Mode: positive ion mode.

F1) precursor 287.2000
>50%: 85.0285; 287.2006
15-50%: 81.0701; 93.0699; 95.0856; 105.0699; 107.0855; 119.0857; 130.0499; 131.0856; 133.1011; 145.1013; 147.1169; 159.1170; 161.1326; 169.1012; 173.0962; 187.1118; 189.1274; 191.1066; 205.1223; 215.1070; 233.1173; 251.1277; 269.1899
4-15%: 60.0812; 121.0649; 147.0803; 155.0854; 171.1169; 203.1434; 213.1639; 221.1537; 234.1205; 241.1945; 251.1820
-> Tentative composition C19H27O2+. This scan alone may not settle the call. tR 3.4 min.
Possible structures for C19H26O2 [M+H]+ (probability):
  CC12C=CCC1C1CC(=O)C3CC(=O)CCC3(C)C1CC2 5%
  CC12CCC3C(CCC4=CCCCC43C)C1C(=O)C(=O)C2 3%
  CC12CCC3C(CCC4CC=CCC43C)C1CC(=O)C2=O (in silico) 3%
  other 89%
Peak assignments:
  81.0701: C6H9+
  85.0285: C4H5O2+
  93.0699: C7H9+
  95.0856: C7H11+
  105.0699: C8H9+
  107.0855: C8H11+
  119.0857: C9H11+
  121.0649: C8H9O+
  131.0856: C10H11+
  133.1011: C10H13+
  145.1013: C11H13+
  147.0803: C10H11O+
  147.1169: C11H15+
  155.0854: C12H11+
  159.1170: C12H15+
  161.1326: C12H17+
  169.1012: C13H13+
  171.1169: C13H15+
  173.0962: C12H13O+
  187.1118: C13H15O+
  189.1274: C13H17O+ loss of C6H10O
  191.1066: C12H15O2+ loss of C7H12
  203.1434: C14H19O+ loss of C5H8O
  205.1223: C13H17O2+ loss of C6H10
  213.1639: C16H21+ loss of C3H6O2
  215.1070: C14H15O2+ loss of C5H12
  221.1537: C14H21O2+ loss of C5H6
  241.1945: C18H25+ loss of CH2O2
  269.1899: C19H25O+ loss of H2O
  287.2006: precursor

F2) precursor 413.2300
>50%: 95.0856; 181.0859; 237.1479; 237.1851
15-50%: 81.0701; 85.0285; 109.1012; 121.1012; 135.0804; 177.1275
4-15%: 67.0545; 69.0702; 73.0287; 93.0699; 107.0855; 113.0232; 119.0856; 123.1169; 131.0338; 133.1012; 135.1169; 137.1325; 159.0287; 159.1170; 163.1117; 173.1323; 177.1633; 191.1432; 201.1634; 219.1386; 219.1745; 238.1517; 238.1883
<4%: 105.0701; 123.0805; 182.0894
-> Tentative composition C23H34NaO5+. tR 3.4 min.
Peak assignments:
  67.0545: C5H7+
  69.0702: C5H9+
  73.0287: C3H5O2+
  81.0701: C6H9+
  85.0285: C4H5O2+
  93.0699: C7H9+
  95.0856: C7H11+
  107.0855: C8H11+
  109.1012: C8H13+
  113.0232: C5H5O3+
  119.0856: C9H11+
  121.1012: C9H13+
  123.1169: C9H15+
  131.0338: C5H7O4+
  133.1012: C10H13+
  135.0804: C9H11O+
  135.1169: C10H15+
  137.1325: C10H17+
  159.0287: C6H7O5+
  159.1170: C12H15+
  163.1117: C11H15O+
  173.1323: C13H17+
  177.1275: C12H17O+
  177.1633: C13H21+
  181.0859: C10H13O3+
  191.1432: C13H19O+
  201.1634: C15H21+
  219.1386: C14H19O2+
  219.1745: C15H23O+
  237.1479: C14H21O3+
  237.1851: C15H25O2+

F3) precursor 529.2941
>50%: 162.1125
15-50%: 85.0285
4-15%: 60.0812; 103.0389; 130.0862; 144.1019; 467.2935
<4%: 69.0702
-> Small ions: 103.0389 C4H7O3+, 85.0285 C4H5O2+, 60.0812 C3H10N+. Possible markers: 85.0285 (the acylcarnitine marker). Formula candidates: C26H45N2O7S+ (score 0.24, explains 100%). tR 3.5 min.

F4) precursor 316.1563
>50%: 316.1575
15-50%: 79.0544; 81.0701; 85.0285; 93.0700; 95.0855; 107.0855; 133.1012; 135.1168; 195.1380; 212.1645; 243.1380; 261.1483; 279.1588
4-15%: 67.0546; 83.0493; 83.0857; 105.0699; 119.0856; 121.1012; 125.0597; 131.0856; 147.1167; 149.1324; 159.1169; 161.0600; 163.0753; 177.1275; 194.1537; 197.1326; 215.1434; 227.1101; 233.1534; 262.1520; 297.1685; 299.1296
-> Tentative composition C15H26NO4S+. tR 3.5 min.
Peak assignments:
  67.0546: C5H7+
  79.0544: C6H7+
  81.0701: C6H9+
  83.0493: C5H7O+
  83.0857: C6H11+
  85.0285: C4H5O2+
  93.0700: C7H9+
  95.0855: C7H11+
  105.0699: C8H9+
  107.0855: C8H11+
  119.0856: C9H11+
  121.1012: C9H13+
  125.0597: C7H9O2+
  131.0856: C10H11+
  133.1012: C10H13+
  135.1168: C10H15+
  147.1167: C11H15+
  149.1324: C11H17+
  159.1169: C12H15+
  161.0600: C10H9O2+
  163.0753: C10H11O2+
  177.1275: C12H17O+
  194.1537: C12H20NO+
  195.1380: C12H19O2+
  212.1645: C12H22NO2+
  215.1434: C15H19O+
  227.1101: C12H19O2S+ loss of C3H7NO2
  233.1534: C15H21O2+ loss of H5NO2S
  299.1296: C15H23O4S+ loss of NH3
  316.1575: precursor

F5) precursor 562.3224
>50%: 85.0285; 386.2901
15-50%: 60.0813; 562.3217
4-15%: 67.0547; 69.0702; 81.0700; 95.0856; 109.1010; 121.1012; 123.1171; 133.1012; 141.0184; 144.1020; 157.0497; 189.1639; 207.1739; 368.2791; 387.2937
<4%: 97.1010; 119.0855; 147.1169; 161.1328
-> Likely formula C27H47NO11 ([M+H]+, ion C27H48NO11+). tR 3.5 min.
Peak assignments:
  60.0813: C3H10N+
  67.0547: C5H7+
  69.0702: C5H9+
  81.0700: C6H9+
  85.0285: C4H5O2+
  95.0856: C7H11+
  109.1010: C8H13+
  121.1012: C9H13+
  123.1171: C9H15+
  133.1012: C10H13+
  141.0184: C6H5O4+
  144.1020: C7H14NO2+
  157.0497: C7H9O4+
  189.1639: C14H21+
  207.1739: C14H23O+
  368.2791: C21H38NO4+
  386.2901: C21H40NO5+
  562.3217: precursor

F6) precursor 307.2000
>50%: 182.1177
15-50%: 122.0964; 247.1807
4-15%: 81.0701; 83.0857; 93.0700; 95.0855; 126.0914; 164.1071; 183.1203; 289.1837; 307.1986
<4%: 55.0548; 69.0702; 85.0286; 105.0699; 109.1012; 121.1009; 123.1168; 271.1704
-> Small ions: 122.0964 C8H12N+, 95.0855 C7H11+, 83.0857 C6H11+, 81.0701 C6H9+. Formula candidates: C17H27N2O3+ (score 0.11, explains 89%). tR 3.5 min.

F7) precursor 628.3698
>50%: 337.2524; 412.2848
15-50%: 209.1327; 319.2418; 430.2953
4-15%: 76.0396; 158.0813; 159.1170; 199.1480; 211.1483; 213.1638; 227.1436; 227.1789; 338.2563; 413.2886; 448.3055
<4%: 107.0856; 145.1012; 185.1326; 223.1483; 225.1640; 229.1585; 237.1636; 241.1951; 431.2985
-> Likely formula C32H53NO11 ([M+H]+, ion C32H54NO11+). tR 3.5 min.
Possible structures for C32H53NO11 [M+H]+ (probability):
  CC(CCC(=O)NCC(=O)O)C1CCC2C3C(O)CC4CC(OC5OC(CO)C(O)C(O)C5O)CCC4(C)C3CC(O)C12C (in silico) 8%
  CC(CCC(=O)NCC(=O)O)C1CCC2C3C(O)CC4CC(O)CCC4(C)C3CC(OC3OC(CO)C(O)C(O)C3O)C12C (in silico) 3%
  other 89%
Peak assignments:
  76.0396: C2H6NO2+
  158.0813: C7H12NO3+
  159.1170: C12H15+
  199.1480: C15H19+
  209.1327: C16H17+
  211.1483: C16H19+
  213.1638: C16H21+
  227.1436: C16H19O+
  227.1789: C17H23+
  319.2418: C24H31+
  337.2524: C24H33O+
  430.2953: C26H40NO4+
  448.3055: C26H42NO5+

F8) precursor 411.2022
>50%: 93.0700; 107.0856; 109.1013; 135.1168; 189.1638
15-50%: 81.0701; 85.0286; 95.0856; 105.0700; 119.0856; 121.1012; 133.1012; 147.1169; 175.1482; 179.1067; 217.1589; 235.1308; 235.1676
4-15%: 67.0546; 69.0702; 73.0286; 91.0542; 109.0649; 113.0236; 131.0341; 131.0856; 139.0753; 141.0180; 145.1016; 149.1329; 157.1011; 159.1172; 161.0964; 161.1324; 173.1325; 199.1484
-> Tentative composition C21H31O8+. tR 3.5 min.
Peak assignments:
  67.0546: C5H7+
  69.0702: C5H9+
  73.0286: C3H5O2+
  81.0701: C6H9+
  85.0286: C4H5O2+
  91.0542: C7H7+
  93.0700: C7H9+
  95.0856: C7H11+
  105.0700: C8H9+
  107.0856: C8H11+
  109.0649: C7H9O+
  109.1013: C8H13+
  113.0236: C5H5O3+
  119.0856: C9H11+
  121.1012: C9H13+
  131.0341: C5H7O4+
  131.0856: C10H11+
  133.1012: C10H13+
  135.1168: C10H15+
  139.0753: C8H11O2+
  141.0180: C6H5O4+
  145.1016: C11H13+
  147.1169: C11H15+
  149.1329: C11H17+
  157.1011: C12H13+
  159.1172: C12H15+
  161.0964: C11H13O+
  161.1324: C12H17+
  173.1325: C13H17+
  175.1482: C13H19+
  179.1067: C11H15O2+
  189.1638: C14H21+
  199.1484: C15H19+
  217.1589: C15H21O+

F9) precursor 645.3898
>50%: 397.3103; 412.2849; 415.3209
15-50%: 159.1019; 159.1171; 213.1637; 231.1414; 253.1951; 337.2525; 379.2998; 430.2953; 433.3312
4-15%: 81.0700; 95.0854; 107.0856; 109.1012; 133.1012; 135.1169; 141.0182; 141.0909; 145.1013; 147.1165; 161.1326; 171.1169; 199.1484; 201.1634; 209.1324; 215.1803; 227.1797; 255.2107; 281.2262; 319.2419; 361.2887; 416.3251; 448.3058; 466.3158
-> Small ions: 171.1169 C13H15+, 161.1326 C12H17+, 159.1171 C12H15+, 159.1019 C8H15O3+, 147.1165 C11H15+, 145.1013 C11H13+, 135.1169 C10H15+, 133.1012 C10H13+, 109.1012 C8H13+, 107.0856 C8H11+, 95.0854 C7H11+, 81.0700 C6H9+. tR 3.5 min.

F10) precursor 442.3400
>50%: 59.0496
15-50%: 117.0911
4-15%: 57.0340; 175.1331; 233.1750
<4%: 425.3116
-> Likely PPG (7), CC(O)COC(C)COC(C)COC(C)COC(C)COC(C)COC(C)CO (C21H44O8, [M+NH4]+). Class: Organooxygen compounds. tR 3.5 min.
Possible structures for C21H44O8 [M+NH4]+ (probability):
  PPG (7), CC(O)COC(C)COC(C)COC(C)COC(C)COC(C)COC(C)CO 85%
  CC(O)COCC(C)OCC(C)OCC(C)OCC(C)OCC(C)OCC(C)O 3%
  other 12%
Peak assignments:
  57.0340: C3H5O+
  59.0496: C3H7O+
  117.0911: C6H13O2+
  175.1331: C9H19O3+
  233.1750: C12H25O4+

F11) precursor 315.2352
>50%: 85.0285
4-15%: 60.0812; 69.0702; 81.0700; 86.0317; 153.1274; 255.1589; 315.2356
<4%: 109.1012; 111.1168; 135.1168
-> Tentative composition C17H32NO4+. The selected precursor is its M+1 isotope peak. tR 3.6 min.

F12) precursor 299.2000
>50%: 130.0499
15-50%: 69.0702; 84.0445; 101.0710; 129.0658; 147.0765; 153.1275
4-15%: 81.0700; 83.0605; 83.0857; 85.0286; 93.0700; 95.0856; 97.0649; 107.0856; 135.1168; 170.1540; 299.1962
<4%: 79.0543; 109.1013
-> Small ions: 135.1168 C10H15+, 107.0856 C8H11+, 93.0700 C7H9+, 85.0286 C4H5O2+, 84.0445 C4H6NO+, 83.0857 C6H11+, 83.0605 C4H7N2+, 69.0702 C5H9+. Possible markers: 84.0445 (glutamate or glutamine fragment). tR 3.6 min.

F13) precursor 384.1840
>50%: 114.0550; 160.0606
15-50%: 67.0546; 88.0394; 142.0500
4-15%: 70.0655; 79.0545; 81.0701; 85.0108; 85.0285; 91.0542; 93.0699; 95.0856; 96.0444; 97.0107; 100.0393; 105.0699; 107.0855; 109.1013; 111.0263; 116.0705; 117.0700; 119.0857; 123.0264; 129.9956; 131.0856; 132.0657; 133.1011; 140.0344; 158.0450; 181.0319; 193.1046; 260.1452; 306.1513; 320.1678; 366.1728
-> Mass differences fit CH2O2 + H2O to 320.1678. Formula candidates: C19H30NO5S+ (score 0.79, explains 100%). Top candidate: [M+H]+ of C19H29NO5S. Assuming C19H30NO5S+: main product ions: 366.1728 C19H28NO4S+, 320.1678 C18H26NO2S+, 306.1513 C17H24NO2S+, 193.1046 C12H17S+, 181.0319 C9H9O2S+, 160.0606 C6H10NO4+, 158.0450 C6H8NO4+, 142.0500 C6H8NO3+, 140.0344 C6H6NO3+, 133.1011 C10H13+, 132.0657 C5H10NO3+, 131.0856 C10H11+, 129.9956 C4H4NO2S+, 123.0264 C7H7S+, 119.0857 C9H11+, 117.0700 C9H9+, 116.0705 C5H10NO2+, 114.0550 C5H8NO2+, 111.0263 C6H7S+, 109.1013 C8H13+, 107.0855 C8H11+, 105.0699 C8H9+, 100.0393 C4H6NO2+, 97.0107 C5H5S+, 96.0444 C5H6NO+, 95.0856 C7H11+, 93.0699 C7H9+, 91.0542 C7H7+, 88.0394 C3H6NO2+, 85.0285 C4H5O2+, 85.0108 C4H5S+, 81.0701 C6H9+, 79.0545 C6H7+, 70.0655 C4H8N+, 67.0546 C5H7+. tR 3.6 min.

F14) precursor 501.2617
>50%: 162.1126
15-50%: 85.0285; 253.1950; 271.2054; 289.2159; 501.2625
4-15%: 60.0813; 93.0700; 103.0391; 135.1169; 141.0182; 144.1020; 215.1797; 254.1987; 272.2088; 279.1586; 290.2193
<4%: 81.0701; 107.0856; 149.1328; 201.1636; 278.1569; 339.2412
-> Small ions: 135.1169 C10H15+, 85.0285 C4H5O2+, 60.0813 C3H10N+. Possible markers: 85.0285 (the acylcarnitine marker). tR 3.6 min.

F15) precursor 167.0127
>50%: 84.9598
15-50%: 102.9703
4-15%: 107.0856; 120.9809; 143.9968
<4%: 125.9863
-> Reads as inorganic or metal-containing ion. tR 3.6 min.

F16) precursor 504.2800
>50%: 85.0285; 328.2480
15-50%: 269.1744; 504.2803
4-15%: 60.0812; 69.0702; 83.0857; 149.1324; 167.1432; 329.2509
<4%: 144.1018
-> Tentative composition C24H42NO10+. This scan alone may not settle the call. tR 3.6 min.
Peak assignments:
  60.0812: C3H10N+
  69.0702: C5H9+
  83.0857: C6H11+
  85.0285: C4H5O2+
  149.1324: C11H17+
  167.1432: C11H19O+
  269.1744: C15H25O4+
  328.2480: C18H34NO4+
  504.2803: precursor

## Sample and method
Species: Homo sapiens
Mass spectrometer: Q Exactive
Material: urine
Method: C18 positive ESI, Q Exactive
Clinical group: healthy
Extract: methanol
Dataset: Amerindians UrbanizationGradient
Accession: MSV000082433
